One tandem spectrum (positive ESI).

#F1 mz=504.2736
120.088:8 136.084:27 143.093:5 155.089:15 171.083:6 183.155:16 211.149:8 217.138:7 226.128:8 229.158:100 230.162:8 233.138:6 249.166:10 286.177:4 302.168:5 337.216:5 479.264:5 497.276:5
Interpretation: Fragments: 286.177 C13H24N3O4+, 249.166 C19H21+, 233.138 C11H21O5+, 226.128 C8H20NO6+, 211.149 C16H19+, 171.083 C12H11O+. Best ion formula, uncertain: C26H38N3O7+. Observed at 201 s.

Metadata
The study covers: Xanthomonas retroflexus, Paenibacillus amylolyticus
Mass spectrometer: microTOF LC
Preparation in this study: Agar plugs extracted with methanol, butanol and ethyl acetate, pooled, dried and redissolved in 20% methanol. Kinetex C18 column, water/acetonitrile with formic acid gradient, micrOTOF-Q II, positive ESI, data-dependent MS/MS.
Extract: pooled methanol, butanol and ethyl acetate
Time: 48 h
Medium: 50% tryptic soy agar
Study: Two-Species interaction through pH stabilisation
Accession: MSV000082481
